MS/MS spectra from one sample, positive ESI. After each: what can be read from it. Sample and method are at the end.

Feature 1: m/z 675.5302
67.0548 3
79.0548 2
81.0704 6 C6H9+
83.0608 11 C4H7N2+
84.0449 27 C4H6NO+
93.0702 3
95.0860 5 C7H11+
101.0714 11 C4H9N2O+
102.0552 7 C4H8NO2+
105.0701 2
107.0857 4
109.1014 2
121.1013 7 C9H13+
129.0660 56 C5H9N2O2+
130.0500 100 C5H8NO3+
133.0609 2
135.1167 6 C10H15+
147.0764 55 C5H11N2O3+
147.1166 2
149.1325 3
163.1478 2
243.2100 4
247.2047 2
261.2211 17 C18H29O+
278.2479 2
390.2630 5
393.2736 2
407.2896 16
Identity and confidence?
Likely formula C40H70N2O6 ([M+H]+, ion C40H71N2O6+). RT = 18.6 min

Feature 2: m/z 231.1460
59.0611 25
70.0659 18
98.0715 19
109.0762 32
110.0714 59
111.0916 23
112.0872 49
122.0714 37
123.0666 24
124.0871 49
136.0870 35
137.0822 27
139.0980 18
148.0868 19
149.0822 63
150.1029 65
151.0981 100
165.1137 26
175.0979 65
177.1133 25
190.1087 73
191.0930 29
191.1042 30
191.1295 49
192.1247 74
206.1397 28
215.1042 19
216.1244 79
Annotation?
By mass alone: 165.1137 C8H13N4+, 139.0980 C6H11N4+, 124.0871 C6H10N3+, 112.0872 C5H10N3+, 111.0916 C6H11N2+, 110.0714 C5H8N3+, 109.0762 C6H9N2+, 98.0715 C4H8N3+, 70.0659 C4H8N+, 59.0611 C2H7N2+. RT = 18.6 min

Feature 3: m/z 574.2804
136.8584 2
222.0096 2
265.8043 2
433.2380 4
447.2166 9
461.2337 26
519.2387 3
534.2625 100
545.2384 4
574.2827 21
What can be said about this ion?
Formula candidates: C34H40NO7+, score 0.22. RT = 18.3 min

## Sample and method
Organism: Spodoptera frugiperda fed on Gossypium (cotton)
MS platform: Q Exactive
Preparation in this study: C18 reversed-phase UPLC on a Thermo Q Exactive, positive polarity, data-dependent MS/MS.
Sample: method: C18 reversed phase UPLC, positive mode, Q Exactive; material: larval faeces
Dataset: Massive Cotton pos gutcontent faeces
